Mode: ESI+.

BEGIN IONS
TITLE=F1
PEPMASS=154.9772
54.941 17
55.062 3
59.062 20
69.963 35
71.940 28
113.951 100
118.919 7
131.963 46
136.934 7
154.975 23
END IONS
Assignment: Reads as inorganic or metal-containing ion. Confidence 0.80. Retention 8 s.

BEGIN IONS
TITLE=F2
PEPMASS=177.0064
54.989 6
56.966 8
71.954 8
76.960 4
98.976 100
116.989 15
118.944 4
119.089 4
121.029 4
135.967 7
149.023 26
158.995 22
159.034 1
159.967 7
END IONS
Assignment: Reads as metal adduct ion. Confidence 0.59. Retention 8 s.

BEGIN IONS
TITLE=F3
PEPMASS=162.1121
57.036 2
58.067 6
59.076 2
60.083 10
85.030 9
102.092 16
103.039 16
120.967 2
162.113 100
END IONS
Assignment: Tentative composition C7H16NO3+. A better scan would help confirm this. Confidence 0.88. Retention 22 s.
Assigned peaks: 102.092 = C5H12NO+; 103.039 = C4H7O3+; 162.113 = C7H16NO3+ precursor

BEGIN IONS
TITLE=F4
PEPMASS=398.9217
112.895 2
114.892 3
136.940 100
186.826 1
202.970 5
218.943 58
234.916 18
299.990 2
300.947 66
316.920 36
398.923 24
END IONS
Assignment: Reads as inorganic or metal-containing ion. Confidence 0.80. Retention 23 s.

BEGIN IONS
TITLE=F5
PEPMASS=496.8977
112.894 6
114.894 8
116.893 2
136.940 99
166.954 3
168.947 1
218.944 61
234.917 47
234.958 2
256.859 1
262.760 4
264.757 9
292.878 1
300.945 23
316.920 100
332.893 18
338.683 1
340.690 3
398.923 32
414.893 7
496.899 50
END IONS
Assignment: Reads as inorganic or metal-containing ion. Confidence 0.80. Retention 24 s.

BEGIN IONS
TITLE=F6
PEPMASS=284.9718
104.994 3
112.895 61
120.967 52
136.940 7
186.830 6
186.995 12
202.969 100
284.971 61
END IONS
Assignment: Reads as inorganic or metal-containing ion. Confidence 0.80. Retention 25 s.

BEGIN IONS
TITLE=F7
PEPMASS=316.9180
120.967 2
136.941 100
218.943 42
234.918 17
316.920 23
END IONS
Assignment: Probably not a sample metabolite as such: salt cluster ion, C4H9O8PNaK2+. Confidence 0.97. Retention 26 s.

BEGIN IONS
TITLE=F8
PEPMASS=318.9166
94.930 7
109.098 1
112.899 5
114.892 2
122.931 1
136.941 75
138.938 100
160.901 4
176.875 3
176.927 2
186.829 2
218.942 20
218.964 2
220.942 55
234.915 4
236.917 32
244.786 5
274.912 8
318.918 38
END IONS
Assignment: Reads as inorganic or metal-containing ion. Confidence 0.80. Retention 26 s.

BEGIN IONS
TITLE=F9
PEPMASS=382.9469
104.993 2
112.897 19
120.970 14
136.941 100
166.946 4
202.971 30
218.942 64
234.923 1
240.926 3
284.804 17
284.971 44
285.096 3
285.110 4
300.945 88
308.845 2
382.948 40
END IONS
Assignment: Reads as inorganic or metal-containing ion. Confidence 0.80. Retention 26 s.

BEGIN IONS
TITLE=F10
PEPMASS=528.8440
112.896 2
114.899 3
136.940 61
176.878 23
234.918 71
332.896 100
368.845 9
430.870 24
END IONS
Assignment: Reads as inorganic or metal-containing ion. Confidence 0.80. Retention 27 s.

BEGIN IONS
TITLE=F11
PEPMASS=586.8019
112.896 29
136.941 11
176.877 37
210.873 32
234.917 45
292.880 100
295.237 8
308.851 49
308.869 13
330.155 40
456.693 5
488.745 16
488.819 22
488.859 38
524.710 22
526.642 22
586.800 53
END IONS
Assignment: Reads as inorganic or metal-containing ion. A better scan would help confirm this. Confidence 0.78. Retention 27 s.

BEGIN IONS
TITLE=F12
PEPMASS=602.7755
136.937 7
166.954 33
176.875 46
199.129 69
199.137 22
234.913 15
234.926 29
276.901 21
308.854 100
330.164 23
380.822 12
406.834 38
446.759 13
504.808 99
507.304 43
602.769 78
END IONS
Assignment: Reads as inorganic or metal-containing ion. A better scan would help confirm this. Confidence 0.75. Retention 27 s.

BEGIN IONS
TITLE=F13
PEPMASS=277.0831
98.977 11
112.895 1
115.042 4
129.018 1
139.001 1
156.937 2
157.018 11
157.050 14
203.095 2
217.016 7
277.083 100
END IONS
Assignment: Candidate ion formulas, none certain: C10H17N2O5S+, score 0.08. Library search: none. Retention 30 s.

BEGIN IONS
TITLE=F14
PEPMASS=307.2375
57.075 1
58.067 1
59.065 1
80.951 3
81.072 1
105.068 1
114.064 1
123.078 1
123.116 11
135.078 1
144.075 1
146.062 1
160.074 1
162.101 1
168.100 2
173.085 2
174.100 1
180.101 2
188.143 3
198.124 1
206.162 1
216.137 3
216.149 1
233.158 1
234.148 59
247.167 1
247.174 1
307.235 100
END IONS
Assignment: Low-mass fragments fit 123.116 C9H15+. Candidate ion formulas, none certain: C18H31N2O2+, score 0.36. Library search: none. Retention 31 s.

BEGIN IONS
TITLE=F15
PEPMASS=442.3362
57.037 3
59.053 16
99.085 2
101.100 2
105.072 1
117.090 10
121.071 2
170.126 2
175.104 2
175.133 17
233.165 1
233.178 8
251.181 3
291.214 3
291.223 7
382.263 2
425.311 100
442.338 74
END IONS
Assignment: Precursor loses NH3 to 425.311. No confident formula. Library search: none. Retention 31 s.

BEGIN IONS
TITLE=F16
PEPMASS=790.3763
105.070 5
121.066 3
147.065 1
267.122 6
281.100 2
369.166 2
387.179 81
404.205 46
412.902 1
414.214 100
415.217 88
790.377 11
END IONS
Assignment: Likely formula C22H26O6 ([2M+NH4]+, ion C44H56NO12+). Another ion of the same compound would help confirm this. Confidence 0.89. Retention 32 s.
Assigned peaks: 105.070 = C8H9+; 267.122 = C14H19O5+; 387.179 = C22H27O6+; 404.205 = C22H30NO6+; 414.214 = C20H32NO8+; 415.217 = C17H35O11+; 790.377 = C44H56NO12+ precursor

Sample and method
Organism or sample type: Mus musculus
Health: control
Material: Sciatic Nerve
Method: positive ion mode
Genotype: db/m control
Dataset: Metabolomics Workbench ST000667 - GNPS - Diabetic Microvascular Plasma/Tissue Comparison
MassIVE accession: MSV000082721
